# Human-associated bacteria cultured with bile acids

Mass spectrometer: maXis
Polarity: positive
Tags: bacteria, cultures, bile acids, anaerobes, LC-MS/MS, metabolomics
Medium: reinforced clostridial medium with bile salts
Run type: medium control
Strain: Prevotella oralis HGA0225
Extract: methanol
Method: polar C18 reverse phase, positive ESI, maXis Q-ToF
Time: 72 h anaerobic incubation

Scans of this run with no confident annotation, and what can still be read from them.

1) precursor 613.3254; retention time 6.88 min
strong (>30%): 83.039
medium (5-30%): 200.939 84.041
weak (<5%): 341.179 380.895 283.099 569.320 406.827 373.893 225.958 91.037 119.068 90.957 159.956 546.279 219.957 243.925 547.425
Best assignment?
Best ion formula, uncertain: C34H37N12+. A better scan would help confirm this. Some main peaks are unassigned, so the spectrum may be mixed.

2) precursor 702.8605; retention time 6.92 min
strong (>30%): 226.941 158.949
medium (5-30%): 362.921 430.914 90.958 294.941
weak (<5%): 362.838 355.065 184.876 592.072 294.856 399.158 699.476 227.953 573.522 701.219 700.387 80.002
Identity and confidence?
Probably not a sample metabolite as such: salt cluster ion, C7H14O21P2Na9+. A better scan would help confirm this. Confidence 0.74.

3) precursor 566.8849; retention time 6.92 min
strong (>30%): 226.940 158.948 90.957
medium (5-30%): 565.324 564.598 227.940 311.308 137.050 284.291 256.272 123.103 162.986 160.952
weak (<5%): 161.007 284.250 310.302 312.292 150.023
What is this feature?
Reads as inorganic or metal-containing ion. Confidence 0.80.

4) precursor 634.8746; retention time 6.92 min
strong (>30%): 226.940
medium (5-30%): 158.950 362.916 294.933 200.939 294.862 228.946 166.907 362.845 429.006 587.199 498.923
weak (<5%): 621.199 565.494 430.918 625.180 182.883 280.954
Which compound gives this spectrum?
Reads as inorganic or metal-containing ion. Confidence 0.65.

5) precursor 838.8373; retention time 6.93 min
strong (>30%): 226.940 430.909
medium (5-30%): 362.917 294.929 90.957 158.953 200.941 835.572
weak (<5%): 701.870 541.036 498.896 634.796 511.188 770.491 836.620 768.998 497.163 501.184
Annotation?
Probably not a sample metabolite as such: salt cluster ion, C9H8O17F12P2Na7+. A better scan would help confirm this. Confidence 0.67.

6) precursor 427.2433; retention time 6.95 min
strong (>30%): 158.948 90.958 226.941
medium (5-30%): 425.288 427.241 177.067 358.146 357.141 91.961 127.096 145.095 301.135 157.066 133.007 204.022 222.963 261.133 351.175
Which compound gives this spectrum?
Best ion formula, uncertain: C24H36NaO5+. A better scan would help confirm this. Some main peaks are unassigned, so the spectrum may be mixed.

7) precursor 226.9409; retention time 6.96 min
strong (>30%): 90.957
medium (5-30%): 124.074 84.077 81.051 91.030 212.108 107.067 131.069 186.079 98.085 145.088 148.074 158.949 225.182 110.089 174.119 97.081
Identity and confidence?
Best ion formula, uncertain: C8HCl2N2O2+. A better scan would help confirm this.

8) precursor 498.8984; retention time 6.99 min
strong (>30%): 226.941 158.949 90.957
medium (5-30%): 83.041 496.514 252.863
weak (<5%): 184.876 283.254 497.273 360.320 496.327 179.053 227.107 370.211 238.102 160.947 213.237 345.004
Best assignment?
Reads as inorganic or metal-containing ion. Confidence 0.80.
